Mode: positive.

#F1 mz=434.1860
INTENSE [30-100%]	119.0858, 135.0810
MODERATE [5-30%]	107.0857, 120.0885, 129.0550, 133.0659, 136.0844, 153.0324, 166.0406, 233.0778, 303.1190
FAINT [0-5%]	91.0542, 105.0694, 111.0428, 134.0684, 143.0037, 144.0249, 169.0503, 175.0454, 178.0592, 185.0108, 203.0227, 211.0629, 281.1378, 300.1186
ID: By mass alone: 119.0858 C9H11+, 107.0857 C8H11+. No confident formula. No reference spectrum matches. Observed at 5.7 min.

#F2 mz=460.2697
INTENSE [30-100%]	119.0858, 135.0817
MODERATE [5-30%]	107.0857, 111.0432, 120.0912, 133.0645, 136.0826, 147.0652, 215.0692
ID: By mass alone: 135.0817 C9H11O+, 119.0858 C9H11+, 107.0857 C8H11+. No confident formula. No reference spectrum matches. Observed at 5.8 min.

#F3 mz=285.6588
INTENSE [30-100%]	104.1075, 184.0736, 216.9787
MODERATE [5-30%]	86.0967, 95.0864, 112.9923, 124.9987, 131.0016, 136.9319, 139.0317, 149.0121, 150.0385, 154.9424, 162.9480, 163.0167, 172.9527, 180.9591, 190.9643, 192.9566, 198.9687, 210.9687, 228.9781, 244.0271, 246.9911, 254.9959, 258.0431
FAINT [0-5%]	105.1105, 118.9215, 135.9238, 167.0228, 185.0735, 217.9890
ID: Likely inorganic or metal-containing ion. A better scan would help confirm this. Observed at 6.4 min.

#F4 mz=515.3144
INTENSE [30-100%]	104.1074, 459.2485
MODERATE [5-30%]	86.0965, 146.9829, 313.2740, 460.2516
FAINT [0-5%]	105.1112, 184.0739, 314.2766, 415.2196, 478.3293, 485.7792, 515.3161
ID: By mass alone: 104.1074 C5H14NO+, 86.0965 C5H12N+. Commonly read as 104.1074 (choline), though other structures fit. No confident formula. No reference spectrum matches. Observed at 6.4 min.

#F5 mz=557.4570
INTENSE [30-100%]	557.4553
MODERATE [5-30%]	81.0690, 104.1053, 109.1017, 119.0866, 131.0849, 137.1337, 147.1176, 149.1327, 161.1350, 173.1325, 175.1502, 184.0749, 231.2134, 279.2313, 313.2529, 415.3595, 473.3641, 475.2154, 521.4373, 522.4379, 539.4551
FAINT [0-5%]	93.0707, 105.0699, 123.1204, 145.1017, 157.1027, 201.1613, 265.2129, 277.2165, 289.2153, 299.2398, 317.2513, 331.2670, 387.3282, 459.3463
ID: Losses from the precursor: 2 H2O to 521.4373. By mass alone: 173.1325 C13H17+, 157.1027 C12H13+, 149.1327 C11H17+, 147.1176 C11H15+, 145.1017 C11H13+, 137.1337 C10H17+, 119.0866 C9H11+, 109.1017 C8H13+, 105.0699 C8H9+, 93.0707 C7H9+. No confident formula. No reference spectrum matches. Observed at 6.5 min.

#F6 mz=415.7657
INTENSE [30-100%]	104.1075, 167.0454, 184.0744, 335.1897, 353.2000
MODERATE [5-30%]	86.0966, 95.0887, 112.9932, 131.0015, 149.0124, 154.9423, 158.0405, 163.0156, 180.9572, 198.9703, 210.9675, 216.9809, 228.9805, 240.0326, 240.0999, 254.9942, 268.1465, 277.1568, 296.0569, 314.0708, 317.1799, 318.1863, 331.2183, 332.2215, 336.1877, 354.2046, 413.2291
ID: By mass alone: 104.1075 C5H14NO+, 86.0966 C5H12N+. Commonly read as 104.1075 (choline), though other structures fit. No confident formula. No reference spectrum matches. Observed at 6.5 min.

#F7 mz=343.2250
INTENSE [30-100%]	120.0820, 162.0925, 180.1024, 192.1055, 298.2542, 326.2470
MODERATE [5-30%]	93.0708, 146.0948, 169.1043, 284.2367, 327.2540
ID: By mass alone: 120.0820 C8H10N+, 93.0708 C7H9+. Commonly read as 120.0820 (phenylalanine immonium), though other structures fit. No confident formula. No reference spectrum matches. Observed at 6.6 min.

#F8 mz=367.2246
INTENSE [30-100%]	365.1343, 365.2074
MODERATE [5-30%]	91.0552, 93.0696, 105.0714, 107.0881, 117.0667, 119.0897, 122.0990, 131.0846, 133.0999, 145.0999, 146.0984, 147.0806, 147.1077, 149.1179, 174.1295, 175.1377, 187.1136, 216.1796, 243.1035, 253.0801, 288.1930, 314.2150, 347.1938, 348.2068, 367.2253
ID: Best ion formula, uncertain: C22H32NaO3+. Observed at 6.7 min.

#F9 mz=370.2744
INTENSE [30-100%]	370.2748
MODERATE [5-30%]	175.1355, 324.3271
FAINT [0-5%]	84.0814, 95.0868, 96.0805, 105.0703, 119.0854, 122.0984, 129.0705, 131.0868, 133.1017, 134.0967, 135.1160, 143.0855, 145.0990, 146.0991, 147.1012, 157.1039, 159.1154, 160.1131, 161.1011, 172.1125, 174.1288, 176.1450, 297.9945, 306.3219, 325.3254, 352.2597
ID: Best ion formula, uncertain: C24H36NO2+. A better scan would help confirm this. Observed at 6.8 min.

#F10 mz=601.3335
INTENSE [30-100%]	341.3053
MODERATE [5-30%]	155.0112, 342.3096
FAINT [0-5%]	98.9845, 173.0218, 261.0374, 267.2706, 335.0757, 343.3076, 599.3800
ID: Likely the lipid LPI 18:0 (C27H53O12P, [M+H]+). Observed at 6.9 min.
Annotated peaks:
  341.3053 = C21H41O3+
  155.0112 = C3H8O5P+
  98.9845 = H4O4P+

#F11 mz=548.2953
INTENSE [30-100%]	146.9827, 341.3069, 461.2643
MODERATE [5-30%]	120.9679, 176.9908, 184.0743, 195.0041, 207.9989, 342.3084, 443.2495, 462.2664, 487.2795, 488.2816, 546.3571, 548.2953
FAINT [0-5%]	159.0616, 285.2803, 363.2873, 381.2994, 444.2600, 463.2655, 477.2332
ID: Tentatively the lipid LPS 18:0 (C24H48NO9P, [M+Na]+). Observed at 6.9 min.
Annotated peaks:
  548.2953 = C24H48NNaO9P+ precursor
  487.2795 = C23H45NaO7P+ (CH3NO2 lost)
  461.2643 = C21H43NaO7P+ (C3H5NO2 lost)
  341.3069 = C21H41O3+
  207.9989 = C3H8NNaO6P+
  195.0041 = C3H9NaO6P+
  146.9827 = C2H5NaO4P+

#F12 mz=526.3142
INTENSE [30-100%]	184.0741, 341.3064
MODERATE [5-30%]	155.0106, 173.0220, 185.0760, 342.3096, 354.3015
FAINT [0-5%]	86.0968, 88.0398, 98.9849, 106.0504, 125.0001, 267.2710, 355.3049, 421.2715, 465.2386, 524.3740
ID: Tentatively the lipid LPS 18:0 (C24H48NO9P, [M+H]+). Observed at 7.0 min.
Annotated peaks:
  354.3015 = C21H40NO3+ (C3H9O6P lost)
  341.3064 = C21H41O3+ (C3H8NO6P lost)
  173.0220 = C3H10O6P+
  155.0106 = C3H8O5P+

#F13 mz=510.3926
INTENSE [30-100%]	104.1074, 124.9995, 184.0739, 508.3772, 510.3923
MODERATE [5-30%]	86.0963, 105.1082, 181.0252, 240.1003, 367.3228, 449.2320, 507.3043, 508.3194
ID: Ion C26H57NO6P+, likely [M+H]+ of C26H56NO6P; structure open. Likely class: Glycerophospholipids. Observed at 7.2 min.
Annotated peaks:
  510.3923 = C26H57NO6P+ precursor
  367.3228 = C23H43O3+ (C3H14NO3P lost)
  240.1003 = C8H19NO5P+
  124.9995 = C2H6O4P+
  104.1074 = C5H14NO+
  86.0963 = C5H12N+

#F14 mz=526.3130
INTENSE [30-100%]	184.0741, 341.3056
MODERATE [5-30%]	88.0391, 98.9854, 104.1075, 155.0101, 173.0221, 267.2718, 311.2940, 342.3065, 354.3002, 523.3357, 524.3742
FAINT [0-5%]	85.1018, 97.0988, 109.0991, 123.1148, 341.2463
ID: Tentatively the lipid LPS 18:0 (C24H48NO9P, [M+H]+). Observed at 7.3 min.
Annotated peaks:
  354.3002 = C21H40NO3+ (C3H9O6P lost)
  341.3056 = C21H41O3+ (C3H8NO6P lost)
  341.2463 = C16H38O5P+ (C8H11NO4 lost)
  311.2940 = C20H39O2+
  173.0221 = C3H10O6P+
  155.0101 = C3H8O5P+
  104.1075 = C5H14NO+
  98.9854 = H4O4P+
  88.0391 = C3H6NO2+
  85.1018 = C6H13+

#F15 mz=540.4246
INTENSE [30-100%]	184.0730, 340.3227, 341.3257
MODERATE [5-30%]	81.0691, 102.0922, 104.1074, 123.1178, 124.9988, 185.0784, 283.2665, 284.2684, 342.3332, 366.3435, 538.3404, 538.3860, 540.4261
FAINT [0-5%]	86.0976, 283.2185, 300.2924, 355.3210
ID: By mass alone: 123.1178 C9H15+, 104.1074 C5H14NO+, 102.0922 C5H12NO+. Commonly read as 104.1074 (choline), though other structures fit. No confident formula. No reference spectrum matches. Observed at 7.3 min.

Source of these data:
Species: Mus musculus
Acquired on: impact
Preparation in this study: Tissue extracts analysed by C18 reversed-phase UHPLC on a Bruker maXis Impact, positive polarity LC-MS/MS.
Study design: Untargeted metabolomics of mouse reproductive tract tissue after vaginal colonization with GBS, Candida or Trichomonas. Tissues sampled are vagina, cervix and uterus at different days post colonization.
Method: C18 RP-UHPLC positive maXis Impact
Material: uterus
Treatment: Trichomonas colonization
Tags: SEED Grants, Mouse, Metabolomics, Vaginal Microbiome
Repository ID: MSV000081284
